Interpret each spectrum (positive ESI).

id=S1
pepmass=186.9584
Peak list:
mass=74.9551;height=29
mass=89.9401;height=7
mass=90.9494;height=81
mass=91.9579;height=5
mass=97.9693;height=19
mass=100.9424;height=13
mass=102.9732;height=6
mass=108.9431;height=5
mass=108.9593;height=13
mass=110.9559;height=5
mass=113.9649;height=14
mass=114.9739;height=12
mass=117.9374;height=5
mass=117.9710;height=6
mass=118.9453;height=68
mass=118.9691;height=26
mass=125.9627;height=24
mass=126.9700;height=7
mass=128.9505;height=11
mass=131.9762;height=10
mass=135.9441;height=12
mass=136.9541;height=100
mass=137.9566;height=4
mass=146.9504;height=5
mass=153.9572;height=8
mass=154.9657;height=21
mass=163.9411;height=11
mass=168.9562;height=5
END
Likely inorganic or metal-containing ion. Eluted at 12 s.

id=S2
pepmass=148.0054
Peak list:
mass=84.0461;height=100 C4H6NO+ loss of O2S
mass=84.0821;height=43
mass=85.0464;height=5
mass=85.0860;height=7
mass=130.0510;height=13
mass=130.0920;height=5
END
[M+H-2H2O]+ of C4H9NO5S, probably Homocysteic acid, NC(CCS(=O)(=O)O)C(=O)O. Eluted at 15 s.
Candidates for C4H9NO5S [M+H-2H2O]+, with the chance of each: 0.88 Homocysteic acid, NC(CCS(=O)(=O)O)C(=O)O; 0.12 something else

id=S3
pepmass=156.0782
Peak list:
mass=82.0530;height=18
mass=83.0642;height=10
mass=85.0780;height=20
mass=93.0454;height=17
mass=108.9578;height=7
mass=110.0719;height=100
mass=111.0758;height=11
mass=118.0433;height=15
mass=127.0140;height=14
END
Neutral losses: CH2O2 to 110.0719. Formula candidates: C4H15NO3P+, score 0.26. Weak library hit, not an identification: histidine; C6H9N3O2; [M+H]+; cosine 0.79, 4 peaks. Eluted at 16 s.

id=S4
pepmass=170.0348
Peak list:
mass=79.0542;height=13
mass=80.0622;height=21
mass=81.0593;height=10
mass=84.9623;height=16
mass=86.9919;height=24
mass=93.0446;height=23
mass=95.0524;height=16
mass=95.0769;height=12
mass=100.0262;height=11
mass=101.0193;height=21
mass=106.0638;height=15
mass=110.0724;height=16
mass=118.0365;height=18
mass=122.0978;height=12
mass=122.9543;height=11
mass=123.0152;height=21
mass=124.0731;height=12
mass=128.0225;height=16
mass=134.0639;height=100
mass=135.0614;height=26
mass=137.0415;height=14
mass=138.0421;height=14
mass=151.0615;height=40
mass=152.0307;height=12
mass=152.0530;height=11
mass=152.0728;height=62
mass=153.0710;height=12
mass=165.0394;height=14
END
Not annotated. Eluted at 20 s.

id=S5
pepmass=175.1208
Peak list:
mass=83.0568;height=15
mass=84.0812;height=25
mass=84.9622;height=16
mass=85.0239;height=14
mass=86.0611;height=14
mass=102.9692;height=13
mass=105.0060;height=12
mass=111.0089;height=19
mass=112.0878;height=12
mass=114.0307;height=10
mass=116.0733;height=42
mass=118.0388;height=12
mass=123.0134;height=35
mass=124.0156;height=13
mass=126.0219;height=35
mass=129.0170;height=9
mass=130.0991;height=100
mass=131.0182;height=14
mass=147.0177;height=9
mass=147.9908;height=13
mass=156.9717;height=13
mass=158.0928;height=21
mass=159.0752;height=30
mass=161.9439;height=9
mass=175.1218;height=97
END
Neutral losses: NH3 to 158.0928, CH3NO to 130.0991. By mass alone: 86.0611 C4H8NO+, 84.0812 C5H10N+. Eluted at 20 s.

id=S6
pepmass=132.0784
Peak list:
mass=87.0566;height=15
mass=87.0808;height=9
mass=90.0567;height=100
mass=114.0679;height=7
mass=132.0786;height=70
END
Neutral losses: CH3NO to 87.0566. By mass alone: 90.0567 C3H8NO2+, 87.0566 C3H7N2O+. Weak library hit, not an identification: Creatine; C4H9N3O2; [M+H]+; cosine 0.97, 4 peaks. Eluted at 21 s.

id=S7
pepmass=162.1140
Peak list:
mass=85.0299;height=33 C4H5O2+ loss of C3H11NO
mass=102.0932;height=24
mass=103.0404;height=31 C4H7O3+ loss of C3H9N
mass=103.0948;height=2
mass=104.0434;height=2
mass=162.1141;height=100 C7H16NO3+ (precursor)
END
Tentative composition C7H16NO3+. This scan alone may not settle the call. Eluted at 21 s.

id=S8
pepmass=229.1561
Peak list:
mass=96.0831;height=15
mass=112.0506;height=2
mass=114.0562;height=7 C5H8NO2+
mass=114.0921;height=7 C6H12NO+
mass=116.0742;height=4
mass=124.0798;height=3
mass=142.0874;height=60 C7H12NO2+ loss of C4H9NO
mass=143.0906;height=6
mass=166.0024;height=4
mass=174.9833;height=3
mass=229.1564;height=100 C11H21N2O3+ (precursor)
END
Tentative composition C11H21N2O3+. This scan alone may not settle the call. Eluted at 21 s.

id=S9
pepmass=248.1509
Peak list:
mass=80.0513;height=5
mass=85.0301;height=100 C4H5O2+
mass=86.0315;height=5
mass=118.0874;height=20 C5H12NO2+
mass=123.0545;height=7
mass=129.0795;height=5
mass=144.1052;height=11
mass=145.0527;height=6
mass=149.0265;height=5
mass=175.0502;height=4
mass=184.0168;height=7
mass=189.0786;height=4
mass=248.1498;height=42 C11H22NO5+ (precursor)
END
Tentatively the lipid CAR 4:0;O (C11H21NO5, [M+H]+). This scan alone may not settle the call. Eluted at 22 s.

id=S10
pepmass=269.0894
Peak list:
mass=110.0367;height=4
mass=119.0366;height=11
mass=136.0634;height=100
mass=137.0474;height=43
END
[M+H]+ of C10H12N4O5, probably Inosine, O=c1nc[nH]c2c1ncn2C1OC(CO)C(O)C1O. Eluted at 22 s.
Candidates for C10H12N4O5 [M+H]+, with the chance of each: 0.86 Inosine, O=c1nc[nH]c2c1ncn2C1OC(CO)C(O)C1O; 0.14 something else

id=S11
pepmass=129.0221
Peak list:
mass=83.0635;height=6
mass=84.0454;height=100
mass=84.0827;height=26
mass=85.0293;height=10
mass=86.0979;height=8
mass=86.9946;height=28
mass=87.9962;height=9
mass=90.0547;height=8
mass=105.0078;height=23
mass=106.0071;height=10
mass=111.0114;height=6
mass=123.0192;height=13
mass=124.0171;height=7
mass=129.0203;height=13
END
Not annotated. Eluted at 23 s.

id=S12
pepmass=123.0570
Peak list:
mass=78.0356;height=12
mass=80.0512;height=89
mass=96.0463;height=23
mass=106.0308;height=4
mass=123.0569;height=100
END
Neutral losses: HCN to 96.0463, HNCO to 80.0512, CH3NO to 78.0356. By mass alone: 80.0512 C5H6N+. Eluted at 24 s.

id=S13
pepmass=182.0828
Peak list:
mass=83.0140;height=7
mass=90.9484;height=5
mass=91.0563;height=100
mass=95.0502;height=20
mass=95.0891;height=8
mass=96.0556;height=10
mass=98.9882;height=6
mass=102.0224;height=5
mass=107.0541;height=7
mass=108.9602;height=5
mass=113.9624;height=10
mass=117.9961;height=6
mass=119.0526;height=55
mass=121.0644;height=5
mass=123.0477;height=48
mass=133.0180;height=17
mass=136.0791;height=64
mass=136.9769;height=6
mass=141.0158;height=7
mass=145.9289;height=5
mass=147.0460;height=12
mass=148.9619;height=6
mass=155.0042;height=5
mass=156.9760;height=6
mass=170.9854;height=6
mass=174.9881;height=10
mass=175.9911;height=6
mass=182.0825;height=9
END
Ion formula C9H12NO3+; adduct and structure open. This scan alone may not settle the call. Much of the strong signal is not assigned to this ion. Eluted at 25 s.

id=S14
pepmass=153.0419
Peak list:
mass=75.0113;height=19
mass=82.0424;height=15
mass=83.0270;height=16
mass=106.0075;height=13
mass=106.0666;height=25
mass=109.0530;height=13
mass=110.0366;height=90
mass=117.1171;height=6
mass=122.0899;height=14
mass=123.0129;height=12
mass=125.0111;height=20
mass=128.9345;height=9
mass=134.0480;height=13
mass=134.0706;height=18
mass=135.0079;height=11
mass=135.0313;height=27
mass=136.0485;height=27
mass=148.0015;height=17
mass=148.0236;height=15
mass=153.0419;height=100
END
Tentative composition C5H5N4O2+. Eluted at 26 s.

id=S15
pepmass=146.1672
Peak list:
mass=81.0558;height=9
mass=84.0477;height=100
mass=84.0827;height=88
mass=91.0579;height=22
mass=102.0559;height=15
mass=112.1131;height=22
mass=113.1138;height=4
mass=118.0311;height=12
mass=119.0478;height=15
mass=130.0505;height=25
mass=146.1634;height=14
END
No confident match or formula. Eluted at 33 s.

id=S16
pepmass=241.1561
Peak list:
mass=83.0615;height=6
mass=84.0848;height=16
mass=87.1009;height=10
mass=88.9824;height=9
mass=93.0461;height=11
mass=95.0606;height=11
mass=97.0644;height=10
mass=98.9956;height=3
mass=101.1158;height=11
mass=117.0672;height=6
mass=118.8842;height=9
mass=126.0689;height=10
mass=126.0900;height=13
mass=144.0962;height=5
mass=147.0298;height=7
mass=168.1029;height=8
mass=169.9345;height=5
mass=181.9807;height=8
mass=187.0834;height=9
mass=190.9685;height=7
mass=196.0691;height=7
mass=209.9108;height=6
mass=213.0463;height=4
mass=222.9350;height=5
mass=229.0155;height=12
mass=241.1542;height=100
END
Tentative composition C12H21N2O3+. This scan alone may not settle the call. Eluted at 36 s.

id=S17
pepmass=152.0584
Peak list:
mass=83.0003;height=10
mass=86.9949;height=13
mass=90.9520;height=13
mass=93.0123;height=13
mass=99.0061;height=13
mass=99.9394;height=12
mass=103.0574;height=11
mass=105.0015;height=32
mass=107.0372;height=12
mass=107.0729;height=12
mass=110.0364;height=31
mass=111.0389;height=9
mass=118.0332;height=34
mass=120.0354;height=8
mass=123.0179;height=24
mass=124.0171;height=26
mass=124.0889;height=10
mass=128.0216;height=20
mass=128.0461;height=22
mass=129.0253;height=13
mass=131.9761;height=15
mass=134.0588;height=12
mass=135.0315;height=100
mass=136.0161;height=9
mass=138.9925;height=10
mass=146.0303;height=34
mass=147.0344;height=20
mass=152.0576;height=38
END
Ion formula C5H6N5O+; adduct and structure open. This scan alone may not settle the call. Much of the strong signal is not assigned to this ion. Eluted at 36 s.

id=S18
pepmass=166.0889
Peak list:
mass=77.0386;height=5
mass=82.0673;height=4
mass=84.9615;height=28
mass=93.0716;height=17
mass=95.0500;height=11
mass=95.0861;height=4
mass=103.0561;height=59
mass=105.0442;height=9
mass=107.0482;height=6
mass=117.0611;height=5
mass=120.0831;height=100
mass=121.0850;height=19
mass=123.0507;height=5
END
Neutral losses: CH2O2 to 120.0831. Formula candidates: C6H16NO2S+, score 0.09. Eluted at 43 s.

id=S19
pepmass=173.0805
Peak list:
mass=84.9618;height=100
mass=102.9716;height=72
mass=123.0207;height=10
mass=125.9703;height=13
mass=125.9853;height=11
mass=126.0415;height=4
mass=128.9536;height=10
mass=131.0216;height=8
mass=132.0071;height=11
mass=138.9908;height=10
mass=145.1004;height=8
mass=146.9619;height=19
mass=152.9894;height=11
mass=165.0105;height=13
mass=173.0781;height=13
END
Tentative composition C8H13O4+. Much of the strong signal is not assigned to this ion. Eluted at 44 s.

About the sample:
Organism: Mus musculus
Mass spectrometer: maXis
This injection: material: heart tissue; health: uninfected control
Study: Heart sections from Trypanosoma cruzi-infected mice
